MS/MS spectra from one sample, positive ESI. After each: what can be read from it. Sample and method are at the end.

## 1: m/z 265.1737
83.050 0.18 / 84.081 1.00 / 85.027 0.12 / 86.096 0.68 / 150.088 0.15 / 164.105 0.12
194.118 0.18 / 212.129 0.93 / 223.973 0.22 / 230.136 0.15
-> Mass differences fit H2O + NH3 to 230.136. Fragments with one fitting formula: 86.096 C5H12N+, 84.081 C5H10N+. Possible markers: 86.096 (leucine or isoleucine immonium), 84.081 (lysine or pipecolate immonium). No confident formula. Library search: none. Eluted at 7.7 min.

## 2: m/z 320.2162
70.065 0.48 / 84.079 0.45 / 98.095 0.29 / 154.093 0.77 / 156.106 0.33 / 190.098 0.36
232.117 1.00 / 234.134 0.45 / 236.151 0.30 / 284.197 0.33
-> Mass differences fit 2 H2O to 284.197. Fragments with one fitting formula: 98.095 C6H12N+, 84.079 C5H10N+, 70.065 C4H8N+. Possible markers: 84.079 (lysine or pipecolate immonium), 70.065 (proline immonium). No confident formula. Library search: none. Eluted at 7.7 min.

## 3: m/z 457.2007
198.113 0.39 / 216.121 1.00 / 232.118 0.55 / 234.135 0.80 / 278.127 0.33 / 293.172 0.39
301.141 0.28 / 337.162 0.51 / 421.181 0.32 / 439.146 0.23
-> Mass differences fit 2 H2O to 421.181. No confident formula. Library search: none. Eluted at 7.7 min.

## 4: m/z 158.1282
60.055 1.00 / 70.065 0.45 C4H8N+ (loss of C3H8N2O) / 71.049 0.25 C4H7O+ (loss of C3H9N3) / 71.061 0.62 C3H7N2+ (loss of C4H9NO) / 72.042 0.24 / 72.080 0.35 C4H10N+ (loss of C3H6N2O)
83.059 0.26 C4H7N2+ (loss of C3H9NO) / 84.080 0.43 C5H10N+ (loss of C2H6N2O) / 110.070 0.29 C5H8N3+ (loss of C2H8O) / 112.074 0.24 C6H10NO+ (loss of CH6N2)
-> Best ion formula, uncertain: C7H16N3O+. Possibly formed in the source. Eluted at 7.8 min.

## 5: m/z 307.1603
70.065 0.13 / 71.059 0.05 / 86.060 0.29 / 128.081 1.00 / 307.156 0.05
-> Fragments with one fitting formula: 86.060 C4H8NO+, 71.059 C3H7N2+, 70.065 C4H8N+. No confident formula. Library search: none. Eluted at 7.8 min.

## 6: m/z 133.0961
41.038 0.25 C3H5+ (loss of C2H8N2O2) / 43.016 0.14 C2H3O+ (loss of C3H10N2O) / 43.054 0.17 C3H7+ (loss of C2H6N2O2) / 45.014 0.13 / 45.032 0.42 C2H5O+ (loss of C3H8N2O) / 70.065 0.93 C4H8N+ (loss of CH5NO2)
73.046 1.00 / 73.066 0.12 / 88.019 0.06 / 118.051 0.13
-> Ion C5H13N2O2+, likely [M+H]+ of C5H12N2O2; structure open. Class: Carboxylic acids and derivatives. Eluted at 7.8 min.
Candidates for C5H12N2O2 [M+H]+, with the chance of each: Ornithine, NCCCC(N)C(=O)O: 0.13; not listed: 0.87

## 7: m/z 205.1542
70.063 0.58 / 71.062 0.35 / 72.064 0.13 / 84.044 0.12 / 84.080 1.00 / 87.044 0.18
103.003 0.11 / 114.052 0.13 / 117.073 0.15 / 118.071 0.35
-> Fragments with one fitting formula: 87.044 C4H7O2+, 84.080 C5H10N+, 70.063 C4H8N+. Possible markers: 84.080 (lysine or pipecolate immonium), 70.063 (proline immonium). No confident formula. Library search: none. Eluted at 7.8 min.

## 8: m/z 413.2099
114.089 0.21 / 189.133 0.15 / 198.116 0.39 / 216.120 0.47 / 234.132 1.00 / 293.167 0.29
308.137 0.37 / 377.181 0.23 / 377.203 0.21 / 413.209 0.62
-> No confident formula. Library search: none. Eluted at 7.8 min.

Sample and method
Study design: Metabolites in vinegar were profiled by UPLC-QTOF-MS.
Preparation in this study: UPLC-QTOF-MS of vinegar, positive mode.
Run type: pooled QC
Method: positive mode UPLC-QTOF
Data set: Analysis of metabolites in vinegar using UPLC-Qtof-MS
